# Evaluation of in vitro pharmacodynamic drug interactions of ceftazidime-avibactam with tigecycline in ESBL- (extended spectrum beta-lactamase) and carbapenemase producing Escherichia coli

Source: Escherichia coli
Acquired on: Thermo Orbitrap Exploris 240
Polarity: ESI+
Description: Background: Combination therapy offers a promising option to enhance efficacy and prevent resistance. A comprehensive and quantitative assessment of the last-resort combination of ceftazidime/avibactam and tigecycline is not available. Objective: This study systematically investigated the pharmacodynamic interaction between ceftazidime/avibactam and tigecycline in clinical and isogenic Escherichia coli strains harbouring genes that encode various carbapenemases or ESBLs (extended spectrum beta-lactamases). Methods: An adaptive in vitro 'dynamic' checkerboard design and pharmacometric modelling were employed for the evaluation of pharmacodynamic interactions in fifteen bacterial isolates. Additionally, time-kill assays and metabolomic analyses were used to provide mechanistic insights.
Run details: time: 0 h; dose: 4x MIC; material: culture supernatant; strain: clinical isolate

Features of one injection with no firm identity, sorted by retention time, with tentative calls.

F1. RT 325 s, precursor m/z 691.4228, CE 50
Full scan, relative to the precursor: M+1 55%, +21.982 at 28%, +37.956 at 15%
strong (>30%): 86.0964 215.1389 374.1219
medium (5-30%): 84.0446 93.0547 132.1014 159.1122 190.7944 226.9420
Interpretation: Small ions: 159.1122 C7H15N2O2+, 132.1014 C6H14NO2+, 93.0547 C3H9O3+, 86.0964 C5H12N+, 84.0446 C4H6NO+. Possible markers: 86.0964 (leucine or isoleucine immonium), 84.0446 (glutamate or glutamine fragment).

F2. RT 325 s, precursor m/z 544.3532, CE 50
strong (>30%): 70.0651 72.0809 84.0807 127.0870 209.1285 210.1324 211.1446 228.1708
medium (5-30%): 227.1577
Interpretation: Small ions: 84.0807 C5H10N+, 72.0809 C4H10N+, 70.0651 C4H8N+. Possible markers: 84.0807 (lysine or pipecolate immonium), 70.0651 (proline immonium).

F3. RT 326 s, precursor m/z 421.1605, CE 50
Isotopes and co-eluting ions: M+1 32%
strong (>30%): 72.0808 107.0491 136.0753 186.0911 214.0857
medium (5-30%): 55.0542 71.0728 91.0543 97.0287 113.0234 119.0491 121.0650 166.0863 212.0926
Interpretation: Small ions: 166.0863 C9H12NO2+, 136.0753 C8H10NO+, 121.0650 C8H9O+, 113.0234 C5H5O3+, 107.0491 C7H7O+, 97.0287 C5H5O2+, 91.0543 C7H7+, 72.0808 C4H10N+, 55.0542 C4H7+. Possible markers: 136.0753 (tyrosine immonium), 91.0543 (benzyl or tropylium).

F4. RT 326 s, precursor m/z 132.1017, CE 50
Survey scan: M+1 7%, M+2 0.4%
strong (>30%): 86.0963 [C5H12N+ loss of CH2O2]
medium (5-30%): 44.0494 [C2H6N+ loss of C4H8O2] 69.0698 [C5H9+ loss of CH5NO2]
Interpretation: [M+H]+ of C6H13NO2; probably Leucine, CC(C)CC(N)C(=O)O or a near isomer. Class: Carboxylic acids and derivatives.
Possible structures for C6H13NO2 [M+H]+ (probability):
Leucine, CC(C)CC(N)C(=O)O: 0.41
other: 0.59

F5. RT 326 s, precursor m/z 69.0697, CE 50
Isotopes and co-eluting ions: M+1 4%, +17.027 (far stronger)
strong (>30%): 41.0385 [C3H5+ loss of C2H4]
medium (5-30%): 69.0698 [C5H9+ precursor]
weak (<5%): 42.0337
Interpretation: Tentative composition C5H9+.
Possible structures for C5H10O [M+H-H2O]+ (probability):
2-methyl-3-buten-2-ol, C=CC(C)(C)O: 0.11
PRENOL, CC(C)=CCO: 0.04
other: 0.85

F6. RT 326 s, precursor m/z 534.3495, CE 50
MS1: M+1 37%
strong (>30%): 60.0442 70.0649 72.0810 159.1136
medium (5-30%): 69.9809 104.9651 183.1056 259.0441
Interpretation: Small ions: 72.0810 C4H10N+, 70.0649 C4H8N+, 60.0442 C2H6NO+. Possible markers: 70.0649 (proline immonium).

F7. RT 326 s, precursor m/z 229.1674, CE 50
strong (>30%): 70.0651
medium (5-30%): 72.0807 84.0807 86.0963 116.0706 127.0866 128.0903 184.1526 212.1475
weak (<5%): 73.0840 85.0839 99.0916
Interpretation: Small ions: 127.0866 C6H11N2O+, 116.0706 C5H10NO2+, 86.0963 C5H12N+, 84.0807 C5H10N+, 72.0807 C4H10N+, 70.0651 C4H8N+. Possible markers: 70.0651 (proline immonium). The spectrum may be mixed.

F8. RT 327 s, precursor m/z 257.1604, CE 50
strong (>30%): 70.0650 [C4H8N+] 98.0601 [C5H8NO+] 98.0963 [C6H12N+]
medium (5-30%): 84.0807 [C5H10N+] 112.0866 [C5H10N3+] 112.1120 [C7H14N+] 126.0548 [C6H8NO2+] 211.1552 [C10H19N4O+ loss of CH2O2] 214.1546 [C10H20N3O2+ loss of HNCO] 257.1600 [C11H21N4O3+ precursor]
weak (<5%): 72.0809 [C4H10N+] 140.0694
Interpretation: Likely formula C11H20N4O3 ([M+H]+, ion C11H21N4O3+). Class: Carboxylic acids and derivatives. The spectrum may be mixed.

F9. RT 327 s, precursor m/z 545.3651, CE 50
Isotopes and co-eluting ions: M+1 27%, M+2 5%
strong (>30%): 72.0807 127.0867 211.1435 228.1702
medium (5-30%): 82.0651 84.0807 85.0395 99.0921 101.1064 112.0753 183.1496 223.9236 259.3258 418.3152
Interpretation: Small ions: 127.0867 C6H11N2O+, 112.0753 C6H10NO+, 85.0395 C3H5N2O+, 84.0807 C5H10N+, 82.0651 C5H8N+, 72.0807 C4H10N+. Possible markers: 84.0807 (lysine or pipecolate immonium). Ranked ion formulas (unconfirmed): C25H49N6O7+ 0.15.

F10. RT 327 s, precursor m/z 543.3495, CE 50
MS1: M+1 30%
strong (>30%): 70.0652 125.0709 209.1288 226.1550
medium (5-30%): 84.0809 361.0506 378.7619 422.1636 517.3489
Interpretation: Small ions: 125.0709 C6H9N2O+, 84.0809 C5H10N+, 70.0652 C4H8N+. Possible markers: 84.0809 (lysine or pipecolate immonium), 70.0652 (proline immonium). Ranked ion formulas (unconfirmed): C25H47N6O7+ 0.15.

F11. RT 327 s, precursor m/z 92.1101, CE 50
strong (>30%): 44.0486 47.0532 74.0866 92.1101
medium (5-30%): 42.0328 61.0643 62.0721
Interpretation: Neutral losses: C2H7N to 47.0532.

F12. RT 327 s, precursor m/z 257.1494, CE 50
strong (>30%): 70.0650 [C4H8N+] 98.0600 [C5H8NO+] 98.0963 [C6H12N+]
medium (5-30%): 72.0809 [C4H10N+] 84.0808 [C5H10N+] 112.0867 112.1123 [C7H14N+] 126.0548 [C6H8NO2+] 140.0687 211.1553 214.1557
weak (<5%): 69.0699 [C5H9+] 151.0863 194.1269
Interpretation: Likely formula C12H20N2O4 ([M+H]+, ion C12H21N2O4+). Class: Carboxylic acids and derivatives. The spectrum may be mixed.
Possible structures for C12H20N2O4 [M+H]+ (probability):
CCC(C)C(NC(=O)C1CCCN1C=O)C(=O)O (in silico): 0.08
CC(C)CC(NC(=O)C1CCCN1C=O)C(=O)O (in silico): 0.07
other: 0.85

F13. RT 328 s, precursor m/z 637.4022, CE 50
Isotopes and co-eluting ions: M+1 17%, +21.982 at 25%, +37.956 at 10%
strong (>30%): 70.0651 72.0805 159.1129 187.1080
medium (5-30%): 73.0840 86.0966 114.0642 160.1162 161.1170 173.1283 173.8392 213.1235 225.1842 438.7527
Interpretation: Small ions: 173.1283 C8H17N2O2+, 161.1170 C8H17O3+, 159.1129 C7H15N2O2+, 86.0966 C5H12N+, 72.0805 C4H10N+, 70.0651 C4H8N+. Possible markers: 86.0966 (leucine or isoleucine immonium), 70.0651 (proline immonium). Ranked ion formulas (unconfirmed): C30H53N8O7+ 0.11.

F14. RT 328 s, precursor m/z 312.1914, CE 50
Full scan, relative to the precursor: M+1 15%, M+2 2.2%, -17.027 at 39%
strong (>30%): 70.0650 [C4H8N+]
medium (5-30%): 72.0807 [C4H10N+] 116.0705 [C5H10NO2+] 169.1335 [C9H17N2O+] 268.1159
Interpretation: Tentatively Pro-Val-Pro, CC(C)C(NC(=O)C1CCCN1)C(=O)N1CCCC1C(=O)O or a related isomer (C15H25N3O4, [M+H]+). Class: Carboxylic acids and derivatives.
Possible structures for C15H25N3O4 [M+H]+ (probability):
Pro-Val-Pro, CC(C)C(NC(=O)C1CCCN1)C(=O)N1CCCC1C(=O)O: 0.64
Val-pro-pro, CC(C)C(N)C(=O)N1CCCC1C(=O)N1CCCC1C(=O)O: 0.06
other: 0.30

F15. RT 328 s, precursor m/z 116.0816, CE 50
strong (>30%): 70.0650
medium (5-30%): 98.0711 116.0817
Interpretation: Likely formula C4H9N3O ([M+H]+, ion C4H10N3O+). The spectrum may be mixed.

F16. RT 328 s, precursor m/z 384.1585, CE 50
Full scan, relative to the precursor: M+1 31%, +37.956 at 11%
strong (>30%): 120.0806 [C8H10N+] 207.1128 [C11H15N2O2+]
medium (5-30%): 60.0442 [C2H6NO+] 87.0551 [C3H7N2O+] 104.0532 [C4H10NS+] 110.0716 [C5H8N3+] 133.0323 [C5H9O2S+] 140.1435 [C9H18N+] 144.0804 [C10H10N+] 162.0916 [C10H12NO+]
weak (<5%): 56.0494 91.0542 [C7H7+] 150.0588 [C5H12NO2S+] 254.9820
Interpretation: [M+H]+ of C17H25N3O5S; probably Ser-Phe-Met, CSCCC(NC(=O)C(Cc1ccccc1)NC(=O)C(N)CO)C(=O)O or a near isomer. Class: Polypeptides.
Possible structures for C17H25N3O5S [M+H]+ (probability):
Ser-Phe-Met, CSCCC(NC(=O)C(Cc1ccccc1)NC(=O)C(N)CO)C(=O)O: 0.72
Phe-Ser-Met, CSCCC(NC(=O)C(CO)NC(=O)C(N)Cc1ccccc1)C(=O)O: 0.07
other: 0.21

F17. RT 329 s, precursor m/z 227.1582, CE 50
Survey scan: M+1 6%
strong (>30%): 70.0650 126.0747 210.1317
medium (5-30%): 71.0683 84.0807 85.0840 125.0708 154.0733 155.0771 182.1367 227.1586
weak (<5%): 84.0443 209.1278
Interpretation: Composition C11H20N3O2+; not identified further. What was isolated is the M+1 isotope of that ion.

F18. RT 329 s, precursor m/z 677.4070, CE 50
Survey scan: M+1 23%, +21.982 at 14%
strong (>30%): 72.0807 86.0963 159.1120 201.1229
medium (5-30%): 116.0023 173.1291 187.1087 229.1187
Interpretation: Small ions: 86.0963 C5H12N+, 72.0807 C4H10N+. Possible markers: 86.0963 (leucine or isoleucine immonium).

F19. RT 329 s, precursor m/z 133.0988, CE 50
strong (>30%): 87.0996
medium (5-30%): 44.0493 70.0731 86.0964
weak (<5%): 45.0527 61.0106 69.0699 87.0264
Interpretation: Small ions: 86.0964 C5H12N+, 44.0493 C2H6N+. Possible markers: 86.0964 (leucine or isoleucine immonium). The spectrum may be mixed.

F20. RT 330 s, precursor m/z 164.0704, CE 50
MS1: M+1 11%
strong (>30%): 164.0704 [C9H10NO2+ precursor]
weak (<5%): 80.0493 [C5H6N+ loss of C4H4O2] 108.0440 [C6H6NO+ loss of C3H4O] 120.0806 [C8H10N+ loss of CO2] 136.0391 [C7H6NO2+ loss of C2H4] 136.0754 [C8H10NO+ loss of CO] 154.0498
Interpretation: Composition C9H10NO2+; not identified further. Class: Pyridines and derivatives.
Possible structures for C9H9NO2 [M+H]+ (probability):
2-cyclopropylpyridine-4-carboxylic acid, O=C(O)c1ccnc(C2CC2)c1: 0.19
other: 0.81

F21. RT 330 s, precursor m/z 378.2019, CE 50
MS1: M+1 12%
strong (>30%): 70.0650 [C4H8N+] 136.0755 [C8H10NO+]
medium (5-30%): 72.0806 [C4H10N+] 116.0705 [C5H10NO2+] 119.0493 [C8H7O+] 233.1280 [C13H17N2O2+]
weak (<5%): 91.0543 [C7H7+] 279.1348
Interpretation: Tentatively Pro-Tyr-Val, CC(C)C(NC(=O)C(Cc1ccc(O)cc1)NC(=O)C1CCCN1)C(=O)O or a related isomer (C19H27N3O5, [M+H]+).
Possible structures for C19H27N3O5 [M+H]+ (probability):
Pro-Tyr-Val, CC(C)C(NC(=O)C(Cc1ccc(O)cc1)NC(=O)C1CCCN1)C(=O)O: 0.20
Val-Tyr-Pro, CC(C)C(N)C(=O)NC(Cc1ccc(O)cc1)C(=O)N1CCCC1C(=O)O: 0.07
Tyr-Val-Pro, CC(C)C(NC(=O)C(N)Cc1ccc(O)cc1)C(=O)N1CCCC1C(=O)O: 0.06
other: 0.67

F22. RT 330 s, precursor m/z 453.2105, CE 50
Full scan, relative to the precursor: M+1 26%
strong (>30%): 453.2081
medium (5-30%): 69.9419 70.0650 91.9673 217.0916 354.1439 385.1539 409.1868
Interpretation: Composition C19H34KN4O6+; not identified further. This ion alone may not settle the call.

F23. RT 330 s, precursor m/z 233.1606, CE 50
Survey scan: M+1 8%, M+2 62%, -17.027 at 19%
strong (>30%): 69.0699 [C5H9+] 86.0963 [C5H12N+] 105.0699 119.0728 [C8H9N+•] 120.0806 [C8H10N+] 188.1434
medium (5-30%): 74.0602 [C3H8NO+] 84.0810 [C5H10N+] 91.0541 [C7H7+] 103.0543 118.0865 [C5H12NO2+] 119.0897 132.0808 146.0965
Interpretation: Composition C9H21N4O3+; not identified further. This scan alone may not settle the call.

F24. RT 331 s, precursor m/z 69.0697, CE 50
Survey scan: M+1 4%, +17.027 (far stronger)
strong (>30%): 41.0385 [C3H5+ loss of C2H4]
medium (5-30%): 69.0698 [C5H9+ precursor]
weak (<5%): 42.0338
Interpretation: Tentative composition C5H9+.
Possible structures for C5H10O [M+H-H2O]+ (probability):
2-methyl-3-buten-2-ol, C=CC(C)(C)O: 0.11
PRENOL, CC(C)=CCO: 0.04
other: 0.85

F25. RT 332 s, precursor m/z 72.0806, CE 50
strong (>30%): 55.0542 [C4H7+ loss of NH3] 72.0807 [C4H10N+ precursor]
medium (5-30%): 57.0572
Interpretation: Composition C4H10N+; not identified further. May be an in-source fragment.

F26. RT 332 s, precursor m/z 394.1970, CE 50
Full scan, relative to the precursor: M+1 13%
strong (>30%): 120.0808 [C8H10N+]
medium (5-30%): 86.0965 [C5H12N+] 130.0653 [C9H8N+] 235.1078 [C12H15N2O3+]
weak (<5%): 74.0238 103.0547 [C8H7+] 132.0813
Interpretation: Likely formula C19H27N3O6 ([M+H]+, ion C19H28N3O6+). Class: Polypeptides.
Possible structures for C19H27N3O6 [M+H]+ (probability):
Asp-Phe-Leu, CC(C)CC(NC(=O)C(Cc1ccccc1)NC(=O)C(N)CC(=O)O)C(=O)O: 0.30
Asp-Phe-Ile, CCC(C)C(NC(=O)C(Cc1ccccc1)NC(=O)C(N)CC(=O)O)C(=O)O: 0.18
other: 0.52

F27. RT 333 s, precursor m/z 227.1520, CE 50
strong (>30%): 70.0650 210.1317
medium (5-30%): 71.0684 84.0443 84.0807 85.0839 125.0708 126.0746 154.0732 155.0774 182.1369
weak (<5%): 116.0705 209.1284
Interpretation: Small ions: 125.0708 C6H9N2O+, 84.0807 C5H10N+, 84.0443 C4H6NO+, 70.0650 C4H8N+. Possible markers: 84.0807 (lysine or pipecolate immonium), 70.0650 (proline immonium). The spectrum may be mixed.

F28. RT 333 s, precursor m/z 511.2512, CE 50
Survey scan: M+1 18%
strong (>30%): 70.0650 [C4H8N+]
medium (5-30%): 75.9320 127.0863 [C6H11N2O+] 166.0860 [C9H12NO2+] 166.8188 167.1187 [C9H15N2O+] 175.1177 251.2245 369.2252 396.3153 467.2630 472.0637
Interpretation: Likely formula C22H34N6O8 ([M+H]+, ion C22H35N6O8+). Class: Polypeptides. This scan alone may not settle the call.
Possible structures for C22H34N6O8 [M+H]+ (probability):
CC(NC(=O)C1CCCN1C(=O)CNC(=O)C1CC(O)CN1C(=O)C1CCCN1C(=O)CN)C(=O)O: 0.48
other: 0.52

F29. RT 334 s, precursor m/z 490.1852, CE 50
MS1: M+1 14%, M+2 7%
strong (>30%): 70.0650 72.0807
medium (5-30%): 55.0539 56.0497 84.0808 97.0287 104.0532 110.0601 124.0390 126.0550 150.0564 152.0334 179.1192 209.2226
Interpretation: Small ions: 126.0550 C6H8NO2+, 124.0390 C6H6NO2+, 110.0601 C6H8NO+, 97.0287 C5H5O2+, 84.0808 C5H10N+, 72.0807 C4H10N+, 70.0650 C4H8N+, 56.0497 C3H6N+, 55.0539 C4H7+. Possible markers: 70.0650 (proline immonium).
